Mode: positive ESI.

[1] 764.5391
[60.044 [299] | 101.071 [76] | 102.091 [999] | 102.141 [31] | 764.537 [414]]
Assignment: Small ions: 101.071 C4H9N2O+, 60.044 C2H6NO+. No confident formula. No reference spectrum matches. Elutes at 8.9 min.

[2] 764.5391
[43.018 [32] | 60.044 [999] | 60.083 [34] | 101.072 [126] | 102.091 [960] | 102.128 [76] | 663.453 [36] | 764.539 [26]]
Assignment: Small ions: 102.128 C6H16N+, 101.072 C4H9N2O+, 60.044 C2H6NO+. No confident formula. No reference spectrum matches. Elutes at 8.9 min.

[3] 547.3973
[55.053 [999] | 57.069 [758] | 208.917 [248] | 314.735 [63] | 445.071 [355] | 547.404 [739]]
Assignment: Small ions: 57.069 C4H9+, 55.053 C4H7+. No confident formula. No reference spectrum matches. Elutes at 8.9 min.

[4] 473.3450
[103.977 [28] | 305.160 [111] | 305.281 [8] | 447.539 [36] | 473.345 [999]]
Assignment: Tentative composition C24H50NaO7+. This scan alone may not settle the call. Elutes at 8.9 min.

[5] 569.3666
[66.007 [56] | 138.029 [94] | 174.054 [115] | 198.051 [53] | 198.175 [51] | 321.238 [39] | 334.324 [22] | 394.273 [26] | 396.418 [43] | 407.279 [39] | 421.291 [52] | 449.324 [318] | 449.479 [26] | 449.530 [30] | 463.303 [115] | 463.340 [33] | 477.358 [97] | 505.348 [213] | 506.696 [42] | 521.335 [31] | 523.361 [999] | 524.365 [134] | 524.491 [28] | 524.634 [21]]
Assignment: Precursor loses CH2O2 to 523.361, CH2O2 + H2O to 505.348. Small ions: 138.029 C5H4N3O2+. No confident formula. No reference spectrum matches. Elutes at 8.9 min.

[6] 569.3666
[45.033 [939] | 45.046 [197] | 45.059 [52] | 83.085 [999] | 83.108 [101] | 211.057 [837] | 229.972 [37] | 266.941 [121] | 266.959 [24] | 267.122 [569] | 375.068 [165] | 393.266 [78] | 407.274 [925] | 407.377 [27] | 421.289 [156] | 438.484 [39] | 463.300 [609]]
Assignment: Small ions: 83.085 C6H11+, 45.033 C2H5O+. No confident formula. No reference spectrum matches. Elutes at 8.9 min.

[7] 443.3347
[82.901 [7] | 95.123 [49] | 123.970 [7] | 145.008 [31] | 261.129 [186] [C10H22NaO6+ (C13H26 lost)] | 443.335 [999] [C23H48NaO6+ (precursor)]]
Assignment: Tentative composition C23H48NaO6+. Elutes at 9.1 min.
Candidates for C23H48O6 [M+Na]+, with the chance of each: 2-[2-[2-[2-(2-tridecoxyethoxy)ethoxy]ethoxy]ethoxy]ethanol, CCCCCCCCCCCCCOCCOCCOCCOCCOCCO (0.28) | not listed (0.72)

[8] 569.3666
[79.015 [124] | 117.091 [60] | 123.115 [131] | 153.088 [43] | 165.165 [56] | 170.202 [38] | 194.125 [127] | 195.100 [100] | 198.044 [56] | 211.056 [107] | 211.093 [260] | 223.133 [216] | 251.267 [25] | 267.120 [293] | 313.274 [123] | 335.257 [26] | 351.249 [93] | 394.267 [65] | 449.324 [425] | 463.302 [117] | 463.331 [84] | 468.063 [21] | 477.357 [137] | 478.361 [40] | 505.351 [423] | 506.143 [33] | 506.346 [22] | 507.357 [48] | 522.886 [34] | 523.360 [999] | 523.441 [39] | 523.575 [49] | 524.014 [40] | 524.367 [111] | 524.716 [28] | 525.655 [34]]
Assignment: Precursor loses CH2O2 to 523.360, CH2O2 + H2O to 505.351. Formula candidates: C29H54NaO9+, score 0.22. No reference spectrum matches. Elutes at 9.2 min.

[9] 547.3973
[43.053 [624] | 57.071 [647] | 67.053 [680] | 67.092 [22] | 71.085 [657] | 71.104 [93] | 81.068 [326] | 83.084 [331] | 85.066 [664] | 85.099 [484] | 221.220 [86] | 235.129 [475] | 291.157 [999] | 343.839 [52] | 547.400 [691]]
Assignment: Small ions: 85.066 C5H9O+, 71.085 C5H11+, 57.071 C4H9+, 43.053 C3H7+. Formula candidates: C31H56NaO6+, score 0.14. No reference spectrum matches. Elutes at 9.2 min.

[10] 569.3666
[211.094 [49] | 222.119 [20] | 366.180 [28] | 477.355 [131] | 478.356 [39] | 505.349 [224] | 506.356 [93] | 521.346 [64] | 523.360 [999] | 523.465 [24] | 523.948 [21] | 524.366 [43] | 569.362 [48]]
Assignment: Precursor loses CH2O2 to 523.360, CH2O2 + H2O to 505.349. No confident formula. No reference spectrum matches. Elutes at 9.2 min.

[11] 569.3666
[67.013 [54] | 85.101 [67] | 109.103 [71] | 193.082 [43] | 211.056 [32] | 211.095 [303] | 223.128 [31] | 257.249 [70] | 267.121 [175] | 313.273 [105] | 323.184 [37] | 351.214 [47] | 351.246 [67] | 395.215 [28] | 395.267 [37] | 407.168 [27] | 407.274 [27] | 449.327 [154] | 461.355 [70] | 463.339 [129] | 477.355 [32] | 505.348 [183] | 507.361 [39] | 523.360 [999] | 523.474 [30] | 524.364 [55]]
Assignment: Precursor loses CH2O2 to 523.360, CH2O2 + H2O to 505.348. Small ions: 85.101 C6H13+. Formula candidates: C30H50N4NaO5+, score 0.09. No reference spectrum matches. Elutes at 9.3 min.

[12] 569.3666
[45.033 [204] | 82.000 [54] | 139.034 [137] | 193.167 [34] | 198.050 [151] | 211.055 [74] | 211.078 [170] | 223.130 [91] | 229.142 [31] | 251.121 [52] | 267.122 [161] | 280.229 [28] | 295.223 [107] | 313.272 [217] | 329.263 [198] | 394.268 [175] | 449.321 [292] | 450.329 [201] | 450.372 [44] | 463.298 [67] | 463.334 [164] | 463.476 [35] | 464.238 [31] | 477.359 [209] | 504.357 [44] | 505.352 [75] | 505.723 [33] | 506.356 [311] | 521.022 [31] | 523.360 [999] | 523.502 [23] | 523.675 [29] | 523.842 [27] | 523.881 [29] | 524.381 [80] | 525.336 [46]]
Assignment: Precursor loses CH2O2 to 523.360. Small ions: 45.033 C2H5O+. No confident formula. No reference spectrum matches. Elutes at 9.3 min.

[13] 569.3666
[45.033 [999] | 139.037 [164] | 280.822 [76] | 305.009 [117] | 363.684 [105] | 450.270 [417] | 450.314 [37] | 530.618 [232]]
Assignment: Small ions: 45.033 C2H5O+. Formula candidates: C29H54NaO9+, score 0.08. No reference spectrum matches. Elutes at 9.3 min.

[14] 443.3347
[45.032 [402] [C2H5O+] | 45.074 [15] | 422.510 [14] | 440.694 [35] | 443.334 [999] [C23H48NaO6+ (precursor)]]
Assignment: Tentative composition C23H48NaO6+. This scan alone may not settle the call. Elutes at 9.5 min.
Candidates for C23H48O6 [M+Na]+, with the chance of each: 2-[2-[2-[2-(2-tridecoxyethoxy)ethoxy]ethoxy]ethoxy]ethanol, CCCCCCCCCCCCCOCCOCCOCCOCCOCCO (0.17) | CC(C)CCCCCCCCCCOCCOCCOCCOCCOCCO (0.03) | not listed (0.80)

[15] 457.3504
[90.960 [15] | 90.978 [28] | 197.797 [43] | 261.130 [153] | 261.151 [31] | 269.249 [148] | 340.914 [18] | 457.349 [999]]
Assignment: Composition C24H50NaO6+; not identified further. This scan alone may not settle the call. Elutes at 9.6 min.

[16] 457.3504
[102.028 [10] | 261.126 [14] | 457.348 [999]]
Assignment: Composition C24H50NaO6+; not identified further. This scan alone may not settle the call. Elutes at 9.6 min.

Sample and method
Organism or sample type: Thapsia garganica
Preparation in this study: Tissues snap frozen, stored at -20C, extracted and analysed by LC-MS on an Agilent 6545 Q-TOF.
Study: Thapsia Chemical Defense
